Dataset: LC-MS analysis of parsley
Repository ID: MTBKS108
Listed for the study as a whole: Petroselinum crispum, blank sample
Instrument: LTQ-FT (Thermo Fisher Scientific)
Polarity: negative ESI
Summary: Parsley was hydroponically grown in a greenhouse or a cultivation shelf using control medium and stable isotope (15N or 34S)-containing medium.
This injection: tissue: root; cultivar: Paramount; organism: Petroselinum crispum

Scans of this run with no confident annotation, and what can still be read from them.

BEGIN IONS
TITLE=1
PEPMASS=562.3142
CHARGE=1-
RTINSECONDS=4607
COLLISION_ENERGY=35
502.2924 100 C25H45NO7P-
269.1356 12
431.2557 3
END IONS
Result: Best ion formula, uncertain: C27H49NO9P-. This ion alone may not settle the call. Estimated probability 0.50.

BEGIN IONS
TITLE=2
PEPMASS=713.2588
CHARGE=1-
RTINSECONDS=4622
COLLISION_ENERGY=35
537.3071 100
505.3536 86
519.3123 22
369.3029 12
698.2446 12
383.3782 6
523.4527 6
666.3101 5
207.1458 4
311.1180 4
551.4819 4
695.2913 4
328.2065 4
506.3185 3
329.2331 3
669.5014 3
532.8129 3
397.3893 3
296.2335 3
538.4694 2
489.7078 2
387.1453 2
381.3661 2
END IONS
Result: Ion formula C40H41O12-; adduct and structure open. A better scan would help confirm this. Much of the strong signal is not assigned to this ion.

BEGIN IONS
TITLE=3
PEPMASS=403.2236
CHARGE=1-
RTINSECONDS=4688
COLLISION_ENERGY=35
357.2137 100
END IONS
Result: Best ion formula, uncertain: C22H31N2O5-.

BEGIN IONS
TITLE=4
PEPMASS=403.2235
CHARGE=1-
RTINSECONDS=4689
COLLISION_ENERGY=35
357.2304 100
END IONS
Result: Best ion formula, uncertain: C22H31N2O5-. A better scan would help confirm this.

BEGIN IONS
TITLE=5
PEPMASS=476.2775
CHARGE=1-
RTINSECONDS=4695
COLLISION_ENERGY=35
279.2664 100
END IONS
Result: Best ion formula, uncertain: C23H43NO7P-. A better scan would help confirm this.

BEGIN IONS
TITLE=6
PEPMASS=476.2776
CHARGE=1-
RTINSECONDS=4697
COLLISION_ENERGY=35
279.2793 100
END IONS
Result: Ion formula C23H43NO7P-; adduct and structure open. A better scan would help confirm this.

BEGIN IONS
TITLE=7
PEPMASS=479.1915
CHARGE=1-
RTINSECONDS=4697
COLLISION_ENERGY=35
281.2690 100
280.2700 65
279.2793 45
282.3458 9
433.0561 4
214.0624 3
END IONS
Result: Best ion formula, uncertain: C24H31O10-. A better scan would help confirm this. Much of the strong signal is not assigned to this ion.

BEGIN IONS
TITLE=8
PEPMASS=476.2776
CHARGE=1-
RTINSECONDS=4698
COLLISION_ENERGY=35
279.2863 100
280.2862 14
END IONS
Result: Ion formula C23H43NO7P-; adduct and structure open. A better scan would help confirm this. Much of the strong signal is not assigned to this ion.

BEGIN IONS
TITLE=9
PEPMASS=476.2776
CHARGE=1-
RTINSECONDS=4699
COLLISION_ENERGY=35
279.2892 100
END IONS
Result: Ion formula C23H43NO7P-; adduct and structure open. A better scan would help confirm this.

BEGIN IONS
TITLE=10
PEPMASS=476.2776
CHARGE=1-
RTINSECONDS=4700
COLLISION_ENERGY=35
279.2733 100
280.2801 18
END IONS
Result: Ion formula C23H43NO7P-; adduct and structure open. A better scan would help confirm this.

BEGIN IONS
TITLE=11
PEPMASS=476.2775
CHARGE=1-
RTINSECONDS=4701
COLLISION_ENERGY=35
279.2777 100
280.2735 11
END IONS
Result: Ion formula C23H43NO7P-; adduct and structure open. A better scan would help confirm this.

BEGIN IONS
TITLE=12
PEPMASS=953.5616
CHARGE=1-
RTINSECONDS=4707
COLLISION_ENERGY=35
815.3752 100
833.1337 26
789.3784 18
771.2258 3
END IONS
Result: Ion formula C46H87N2O14P2-; adduct and structure open. This ion alone may not settle the call. Much of the strong signal is not assigned to this ion.

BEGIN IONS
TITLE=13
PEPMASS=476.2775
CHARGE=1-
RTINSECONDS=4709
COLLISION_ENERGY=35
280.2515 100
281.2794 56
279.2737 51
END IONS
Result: Ion formula C23H43NO7P-; adduct and structure open. A better scan would help confirm this.

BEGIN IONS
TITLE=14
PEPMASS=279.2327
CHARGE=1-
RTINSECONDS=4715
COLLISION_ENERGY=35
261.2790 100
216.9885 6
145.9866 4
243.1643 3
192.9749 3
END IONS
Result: Best ion formula, uncertain: C18H31O2-. Much of the strong signal is not assigned to this ion.

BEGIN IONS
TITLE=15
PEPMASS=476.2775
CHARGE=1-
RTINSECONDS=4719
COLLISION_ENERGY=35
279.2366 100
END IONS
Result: Ion formula C23H43NO7P-; adduct and structure open. A better scan would help confirm this.

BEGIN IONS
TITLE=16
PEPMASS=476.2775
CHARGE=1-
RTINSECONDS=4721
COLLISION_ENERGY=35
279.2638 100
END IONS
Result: Best ion formula, uncertain: C23H43NO7P-. A better scan would help confirm this.
